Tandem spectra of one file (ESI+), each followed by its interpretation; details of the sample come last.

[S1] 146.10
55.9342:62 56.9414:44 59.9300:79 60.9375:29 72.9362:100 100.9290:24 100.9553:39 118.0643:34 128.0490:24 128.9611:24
Likely inorganic or metal-containing ion. (p = 0.80). Eluted at 6.3 min.

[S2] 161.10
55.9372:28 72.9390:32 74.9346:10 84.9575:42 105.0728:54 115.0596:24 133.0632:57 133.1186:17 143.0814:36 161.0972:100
Likely inorganic or metal-containing ion. A better scan would help confirm this. (p = 0.78). Eluted at 6.3 min.

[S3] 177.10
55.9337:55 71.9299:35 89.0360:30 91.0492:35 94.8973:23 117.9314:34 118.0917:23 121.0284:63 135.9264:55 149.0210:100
Likely inorganic or metal-containing ion. A better scan would help confirm this. (p = 0.78). Eluted at 6.3 min.

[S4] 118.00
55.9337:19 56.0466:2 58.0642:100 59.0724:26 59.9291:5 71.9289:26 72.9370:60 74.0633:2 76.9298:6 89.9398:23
Likely inorganic or metal-containing ion. (p = 0.80). Eluted at 6.3 min.

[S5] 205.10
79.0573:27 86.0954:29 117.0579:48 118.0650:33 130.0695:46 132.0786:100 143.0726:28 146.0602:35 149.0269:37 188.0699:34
Not annotated. The spectrum may be mixed. Eluted at 6.3 min.

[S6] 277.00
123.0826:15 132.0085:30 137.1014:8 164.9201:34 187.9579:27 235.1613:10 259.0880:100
Likely inorganic or metal-containing ion. A better scan would help confirm this. (p = 0.78). Eluted at 6.3 min.

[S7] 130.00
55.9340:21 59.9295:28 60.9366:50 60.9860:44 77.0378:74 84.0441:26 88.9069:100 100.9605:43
Likely inorganic or metal-containing ion. (p = 0.80). Eluted at 6.3 min.

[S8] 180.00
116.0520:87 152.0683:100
Likely inorganic or metal-containing ion. A better scan would help confirm this. (p = 0.78). Eluted at 6.3 min.

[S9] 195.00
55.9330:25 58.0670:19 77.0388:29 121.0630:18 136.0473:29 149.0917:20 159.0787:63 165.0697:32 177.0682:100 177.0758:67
Unassigned. Eluted at 6.3 min.

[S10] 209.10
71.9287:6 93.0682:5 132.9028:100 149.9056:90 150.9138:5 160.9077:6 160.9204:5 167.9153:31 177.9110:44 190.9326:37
Likely inorganic or metal-containing ion. (p = 0.80). Eluted at 6.3 min.

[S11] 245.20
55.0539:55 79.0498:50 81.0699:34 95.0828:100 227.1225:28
Likely inorganic or metal-containing ion. A better scan would help confirm this. (p = 0.78). Eluted at 6.3 min.

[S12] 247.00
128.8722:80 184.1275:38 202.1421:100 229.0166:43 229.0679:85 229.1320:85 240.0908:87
Likely inorganic or metal-containing ion. A better scan would help confirm this. (p = 0.78). Eluted at 6.3 min.

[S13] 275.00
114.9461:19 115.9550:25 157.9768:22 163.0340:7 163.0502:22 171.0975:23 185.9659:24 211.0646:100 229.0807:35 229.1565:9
Likely inorganic or metal-containing ion. A better scan would help confirm this. (p = 0.78). Eluted at 6.3 min.

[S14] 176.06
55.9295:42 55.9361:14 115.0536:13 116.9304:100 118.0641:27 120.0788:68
Likely inorganic or metal-containing ion. A better scan would help confirm this. (p = 0.78). Eluted at 6.3 min.

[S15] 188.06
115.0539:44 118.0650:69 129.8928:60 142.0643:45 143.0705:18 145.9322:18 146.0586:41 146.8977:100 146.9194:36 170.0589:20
Likely inorganic or metal-containing ion. A better scan would help confirm this. (p = 0.78). Eluted at 6.3 min.

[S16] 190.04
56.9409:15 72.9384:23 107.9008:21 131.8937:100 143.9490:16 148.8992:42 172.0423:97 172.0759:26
Likely inorganic or metal-containing ion. A better scan would help confirm this. (p = 0.78). Eluted at 6.3 min.

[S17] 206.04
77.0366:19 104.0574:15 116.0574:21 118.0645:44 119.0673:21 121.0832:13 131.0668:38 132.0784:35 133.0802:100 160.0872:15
Unassigned. Eluted at 6.3 min.

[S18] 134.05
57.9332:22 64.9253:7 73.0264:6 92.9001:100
Likely inorganic or metal-containing ion. (p = 0.80). Eluted at 6.3 min.

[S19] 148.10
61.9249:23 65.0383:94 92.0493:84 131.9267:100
Likely inorganic or metal-containing ion. A better scan would help confirm this. (p = 0.75). Eluted at 6.3 min.

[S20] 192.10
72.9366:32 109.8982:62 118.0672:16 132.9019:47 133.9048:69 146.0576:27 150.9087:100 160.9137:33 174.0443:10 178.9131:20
Likely inorganic or metal-containing ion. (p = 0.80). Eluted at 6.3 min.

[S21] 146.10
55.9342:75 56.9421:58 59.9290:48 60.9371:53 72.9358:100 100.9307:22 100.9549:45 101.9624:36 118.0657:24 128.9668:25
Likely inorganic or metal-containing ion. (p = 0.80). Eluted at 6.3 min.

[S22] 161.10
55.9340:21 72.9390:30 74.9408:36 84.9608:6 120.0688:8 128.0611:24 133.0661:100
Likely inorganic or metal-containing ion. A better scan would help confirm this. (p = 0.78). Eluted at 6.3 min.

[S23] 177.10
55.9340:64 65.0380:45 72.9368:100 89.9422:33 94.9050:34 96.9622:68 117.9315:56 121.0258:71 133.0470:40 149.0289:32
Likely inorganic or metal-containing ion. A better scan would help confirm this. (p = 0.78). Eluted at 6.3 min.

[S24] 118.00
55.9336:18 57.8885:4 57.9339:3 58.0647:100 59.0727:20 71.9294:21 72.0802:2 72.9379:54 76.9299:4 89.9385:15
Likely inorganic or metal-containing ion. (p = 0.80). Eluted at 6.3 min.

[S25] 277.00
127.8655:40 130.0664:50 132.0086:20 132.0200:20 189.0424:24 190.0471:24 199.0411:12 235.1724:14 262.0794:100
Likely inorganic or metal-containing ion. A better scan would help confirm this. (p = 0.78). Eluted at 6.3 min.

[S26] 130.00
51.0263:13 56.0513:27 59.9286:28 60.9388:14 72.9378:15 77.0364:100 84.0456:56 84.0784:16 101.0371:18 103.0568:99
Likely inorganic or metal-containing ion. A better scan would help confirm this. (p = 0.78). Eluted at 6.3 min.

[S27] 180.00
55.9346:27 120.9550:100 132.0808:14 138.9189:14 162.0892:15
Likely inorganic or metal-containing ion. A better scan would help confirm this. (p = 0.78). Eluted at 6.3 min.

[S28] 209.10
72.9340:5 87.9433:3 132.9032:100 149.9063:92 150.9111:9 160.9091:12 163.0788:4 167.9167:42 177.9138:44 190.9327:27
Likely inorganic or metal-containing ion. (p = 0.80). Eluted at 6.3 min.

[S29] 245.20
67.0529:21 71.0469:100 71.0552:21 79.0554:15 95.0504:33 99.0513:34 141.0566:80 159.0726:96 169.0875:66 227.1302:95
Likely inorganic or metal-containing ion. A better scan would help confirm this. (p = 0.78). Eluted at 6.3 min.

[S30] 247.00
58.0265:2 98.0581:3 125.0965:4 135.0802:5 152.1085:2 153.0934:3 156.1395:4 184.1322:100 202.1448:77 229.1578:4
Likely inorganic or metal-containing ion. A better scan would help confirm this. (p = 0.78). Eluted at 6.3 min.

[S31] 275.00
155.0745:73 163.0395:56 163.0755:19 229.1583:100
Likely inorganic or metal-containing ion. A better scan would help confirm this. (p = 0.78). Eluted at 6.3 min.

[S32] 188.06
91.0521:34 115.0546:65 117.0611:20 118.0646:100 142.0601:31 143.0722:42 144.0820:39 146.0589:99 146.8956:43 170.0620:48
Likely inorganic or metal-containing ion. A better scan would help confirm this. (p = 0.78). Eluted at 6.4 min.

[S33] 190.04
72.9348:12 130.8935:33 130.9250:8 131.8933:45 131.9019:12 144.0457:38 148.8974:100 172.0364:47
Likely inorganic or metal-containing ion. (p = 0.80). Eluted at 6.4 min.

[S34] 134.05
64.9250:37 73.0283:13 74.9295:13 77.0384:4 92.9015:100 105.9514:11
Likely inorganic or metal-containing ion. (p = 0.80). Eluted at 6.4 min.

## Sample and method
Organism or sample type: Mus musculus
Mass spectrometer: ABI Sciex 5600 TripleTOF
Treatment: none (chow diet)
Material: serum
Genotype: wild type
Sample: chromatography: Reversed phase; ACQUITY UPLC BEH C18 (100 x 2.1mm,1.7um)
Title: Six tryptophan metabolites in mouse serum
